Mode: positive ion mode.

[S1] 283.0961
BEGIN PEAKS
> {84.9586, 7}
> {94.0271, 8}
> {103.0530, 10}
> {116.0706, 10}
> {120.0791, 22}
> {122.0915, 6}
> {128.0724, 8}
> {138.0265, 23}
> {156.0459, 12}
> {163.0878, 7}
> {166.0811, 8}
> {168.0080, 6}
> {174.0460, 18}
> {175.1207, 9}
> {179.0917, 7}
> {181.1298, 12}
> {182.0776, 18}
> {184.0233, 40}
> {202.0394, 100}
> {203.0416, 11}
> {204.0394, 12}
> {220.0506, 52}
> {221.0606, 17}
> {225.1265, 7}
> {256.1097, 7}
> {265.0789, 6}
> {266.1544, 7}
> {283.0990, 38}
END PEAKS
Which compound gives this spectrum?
Probably not a sample metabolite as such: calcium adduct ion, CaC11H19N2O4+. A better scan would help confirm this. Retention 76 s.

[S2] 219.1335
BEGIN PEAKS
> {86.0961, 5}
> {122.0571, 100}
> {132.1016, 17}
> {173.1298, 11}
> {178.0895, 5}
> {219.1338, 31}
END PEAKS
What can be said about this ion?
Likely formula C9H18N2O4 ([M+H]+, ion C9H19N2O4+). Class: Carboxylic acids and derivatives. A better scan would help confirm this. Retention 75 s.
Ranked candidates for C9H18N2O4 [M+H]+: Serylleucine, CC(C)CC(NC(=O)C(N)CO)C(=O)O: 0.33 | Ser-Ile, CCC(C)C(NC(=O)C(N)CO)C(=O)O: 0.04 | none of these: 0.63
Peaks: m/z 86.0961 C5H12N+ | m/z 132.1016 C6H14NO2+ (loss of C3H5NO2) | m/z 219.1338 C9H19N2O4+ precursor

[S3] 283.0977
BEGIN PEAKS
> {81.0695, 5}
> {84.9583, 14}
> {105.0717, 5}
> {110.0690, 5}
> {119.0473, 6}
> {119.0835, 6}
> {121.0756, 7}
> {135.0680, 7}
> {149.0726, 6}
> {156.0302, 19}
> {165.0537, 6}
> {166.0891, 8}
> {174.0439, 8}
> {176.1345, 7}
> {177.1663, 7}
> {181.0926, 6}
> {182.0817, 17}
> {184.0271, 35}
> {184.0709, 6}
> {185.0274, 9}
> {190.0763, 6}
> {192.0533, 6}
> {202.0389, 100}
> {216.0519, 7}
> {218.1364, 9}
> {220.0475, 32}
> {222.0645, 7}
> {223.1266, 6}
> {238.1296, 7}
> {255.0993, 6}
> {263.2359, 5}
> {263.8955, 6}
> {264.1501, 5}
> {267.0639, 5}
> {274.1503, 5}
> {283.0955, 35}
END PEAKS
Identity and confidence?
Probably not a sample metabolite as such: calcium adduct ion, CaC11H19N2O4+. A better scan would help confirm this. Retention 76 s.

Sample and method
Species: Homo sapiens
Acquired on: maXis
Study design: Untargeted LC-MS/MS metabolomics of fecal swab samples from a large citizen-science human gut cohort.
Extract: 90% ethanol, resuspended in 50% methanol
Clinical group: unhealthy (not otherwise specified)
Material: feces
Dataset: AmericanGut3K dataset
MassIVE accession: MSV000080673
